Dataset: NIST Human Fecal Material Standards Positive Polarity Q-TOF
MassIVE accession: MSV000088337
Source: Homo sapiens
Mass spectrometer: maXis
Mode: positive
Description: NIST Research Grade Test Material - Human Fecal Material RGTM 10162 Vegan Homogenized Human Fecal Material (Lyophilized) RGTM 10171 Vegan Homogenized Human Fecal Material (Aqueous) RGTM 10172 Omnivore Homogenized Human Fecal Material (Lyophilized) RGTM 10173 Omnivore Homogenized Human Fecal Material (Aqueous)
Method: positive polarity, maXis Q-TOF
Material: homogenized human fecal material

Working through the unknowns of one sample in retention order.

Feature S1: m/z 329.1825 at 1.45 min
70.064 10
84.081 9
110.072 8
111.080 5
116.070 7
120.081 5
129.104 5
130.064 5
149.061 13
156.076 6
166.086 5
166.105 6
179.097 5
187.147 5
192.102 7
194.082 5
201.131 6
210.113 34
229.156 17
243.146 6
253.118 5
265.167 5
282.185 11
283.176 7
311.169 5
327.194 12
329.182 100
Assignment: Losses from the precursor: CH2O2 to 283.176, CH2O2 + H2O to 265.167. Small ions: 116.070 C5H10NO2+, 84.081 C5H10N+, 70.064 C4H8N+. Formula candidates: C14H25N4O5+ 0.29. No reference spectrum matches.

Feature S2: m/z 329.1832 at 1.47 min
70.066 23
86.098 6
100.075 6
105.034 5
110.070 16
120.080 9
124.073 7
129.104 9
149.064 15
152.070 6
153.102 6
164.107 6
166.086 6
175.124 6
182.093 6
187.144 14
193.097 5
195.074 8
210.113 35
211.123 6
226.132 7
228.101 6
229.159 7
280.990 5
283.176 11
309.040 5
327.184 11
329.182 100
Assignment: Losses from the precursor: CH2O2 to 283.176. Ion formula probably C14H25N4O5+. This spectrum alone may not be enough to confirm it. Estimated probability 0.58.

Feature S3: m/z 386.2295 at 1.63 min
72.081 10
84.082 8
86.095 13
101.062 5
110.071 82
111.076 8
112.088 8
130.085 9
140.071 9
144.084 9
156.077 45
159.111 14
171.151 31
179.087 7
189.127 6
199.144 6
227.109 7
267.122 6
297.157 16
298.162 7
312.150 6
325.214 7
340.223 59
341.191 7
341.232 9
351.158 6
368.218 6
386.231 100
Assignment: Losses from the precursor: CH2O2 to 340.223. Ion formula probably C18H32N3O6+. A better scan would help confirm this. Estimated probability 0.77.

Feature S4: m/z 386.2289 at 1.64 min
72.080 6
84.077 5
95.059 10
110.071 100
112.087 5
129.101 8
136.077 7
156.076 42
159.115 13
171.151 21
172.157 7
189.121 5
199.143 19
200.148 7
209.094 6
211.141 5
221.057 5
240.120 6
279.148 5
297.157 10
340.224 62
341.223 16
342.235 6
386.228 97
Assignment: Losses from the precursor: CH2O2 to 340.224. Fragments: 340.224 C17H30N3O4+, 199.143 C10H19N2O2+, 171.151 C9H19N2O+, 159.115 C7H15N2O2+, 156.076 C6H10N3O2+, 110.071 C5H8N3+. Ion formula probably C18H32N3O6+. Likely class: Carboxylic acids and derivatives. Estimated probability 0.62.

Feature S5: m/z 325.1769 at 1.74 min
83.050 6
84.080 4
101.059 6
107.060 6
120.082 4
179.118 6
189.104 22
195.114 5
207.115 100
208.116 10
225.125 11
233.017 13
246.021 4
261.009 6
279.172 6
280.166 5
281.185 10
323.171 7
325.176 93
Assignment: Ion formula probably C16H25N2O5+. A better scan would help confirm this. Estimated probability 0.81.

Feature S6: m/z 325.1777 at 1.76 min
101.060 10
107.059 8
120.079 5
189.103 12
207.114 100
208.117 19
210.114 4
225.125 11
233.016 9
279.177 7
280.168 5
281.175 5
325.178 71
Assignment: Ion formula probably C16H25N2O5+. A better scan would help confirm this. Estimated probability 0.81.

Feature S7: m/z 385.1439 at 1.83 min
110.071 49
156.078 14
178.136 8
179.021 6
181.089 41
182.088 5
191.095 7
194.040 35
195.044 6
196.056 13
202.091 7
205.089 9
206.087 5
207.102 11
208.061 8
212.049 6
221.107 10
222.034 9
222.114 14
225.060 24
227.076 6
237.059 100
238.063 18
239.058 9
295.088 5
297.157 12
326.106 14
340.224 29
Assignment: Assigned ions: 326.106 C15H20NO5S+, 237.059 C12H13O3S+, 225.060 C11H13O3S+, 181.089 C7H17O3S+. Ion formula probably C17H25N2O6S+. Estimated probability 0.72.

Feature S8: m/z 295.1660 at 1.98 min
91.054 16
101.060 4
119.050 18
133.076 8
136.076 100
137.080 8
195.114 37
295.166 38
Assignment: Fragments: 195.114 C10H15N2O2+, 136.076 C8H10NO+. [M+H]+ of C15H22N2O4; probably H-Tyr-Leu-OH, CC(C)CC(NC(=O)C(N)Cc1ccc(O)cc1)C(=O)O or a near isomer. Estimated probability 0.84.
Structure candidates for C15H22N2O4 [M+H]+, most likely first: H-Tyr-Ile-OH, CCC(C)C(NC(=O)C(N)Cc1ccc(O)cc1)C(=O)O (0.15) | H-Tyr-Leu-OH, CC(C)CC(NC(=O)C(N)Cc1ccc(O)cc1)C(=O)O (0.09) | something else (0.76)

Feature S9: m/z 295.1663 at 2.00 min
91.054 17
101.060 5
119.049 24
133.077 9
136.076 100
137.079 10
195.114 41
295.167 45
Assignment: [M+H]+ of C15H22N2O4; probably H-Tyr-Leu-OH, CC(C)CC(NC(=O)C(N)Cc1ccc(O)cc1)C(=O)O or a near isomer. Likely class: Carboxylic acids and derivatives. Estimated probability 0.84.
Structure candidates for C15H22N2O4 [M+H]+, most likely first: H-Tyr-Ile-OH, CCC(C)C(NC(=O)C(N)Cc1ccc(O)cc1)C(=O)O (0.15) | H-Tyr-Leu-OH, CC(C)CC(NC(=O)C(N)Cc1ccc(O)cc1)C(=O)O (0.09) | something else (0.76)

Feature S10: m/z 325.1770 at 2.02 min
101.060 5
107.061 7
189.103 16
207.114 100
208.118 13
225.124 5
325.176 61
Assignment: Ion C16H25N2O5+, likely [M+H]+ of C16H24N2O5; structure open. A better scan would help confirm this. Estimated probability 0.74.

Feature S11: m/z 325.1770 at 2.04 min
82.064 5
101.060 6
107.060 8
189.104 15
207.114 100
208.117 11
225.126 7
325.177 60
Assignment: Ion formula probably C16H25N2O5+. A better scan would help confirm this. Estimated probability 0.80.

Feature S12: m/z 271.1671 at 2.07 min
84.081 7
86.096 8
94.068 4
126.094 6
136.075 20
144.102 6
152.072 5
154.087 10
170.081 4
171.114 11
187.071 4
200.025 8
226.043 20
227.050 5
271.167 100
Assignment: Ion C13H23N2O4+, likely [M+H]+ of C13H22N2O4; structure open. A better scan would help confirm this. Estimated probability 0.73.

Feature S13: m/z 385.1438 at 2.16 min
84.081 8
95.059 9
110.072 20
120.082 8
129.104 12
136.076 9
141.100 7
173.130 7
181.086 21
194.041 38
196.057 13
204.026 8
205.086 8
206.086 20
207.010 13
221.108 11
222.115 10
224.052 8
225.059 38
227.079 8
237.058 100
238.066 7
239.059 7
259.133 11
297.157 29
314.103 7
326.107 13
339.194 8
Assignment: Ion formula probably C17H25N2O6S+. A better scan would help confirm this. Estimated probability 0.71.

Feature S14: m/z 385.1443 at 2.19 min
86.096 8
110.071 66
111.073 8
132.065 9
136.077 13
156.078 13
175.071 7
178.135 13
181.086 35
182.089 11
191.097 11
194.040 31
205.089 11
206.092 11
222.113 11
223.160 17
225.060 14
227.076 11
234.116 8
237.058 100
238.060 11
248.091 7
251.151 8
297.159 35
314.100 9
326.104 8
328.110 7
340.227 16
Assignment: Ion formula probably C17H25N2O6S+. A better scan would help confirm this. Estimated probability 0.70.

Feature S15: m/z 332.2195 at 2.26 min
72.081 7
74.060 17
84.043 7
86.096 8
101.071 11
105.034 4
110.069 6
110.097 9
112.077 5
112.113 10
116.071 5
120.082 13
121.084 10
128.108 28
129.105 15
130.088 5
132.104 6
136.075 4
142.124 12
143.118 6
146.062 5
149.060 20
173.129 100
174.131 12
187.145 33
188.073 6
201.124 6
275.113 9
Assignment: Peaks explained: 187.145 C9H19N2O2+, 173.129 C8H17N2O2+. Ion C15H30N3O5+, likely [M+H]+ of C15H29N3O5; structure open. Estimated probability 0.96.
Structure candidates for C15H29N3O5 [M+H]+, most likely first: Thr-Val-Ile, CCC(C)C(NC(=O)C(NC(=O)C(N)C(C)O)C(C)C)C(=O)O (0.19) | Thr-Val-Leu, CC(C)CC(NC(=O)C(NC(=O)C(N)C(C)O)C(C)C)C(=O)O (0.17) | something else (0.64)
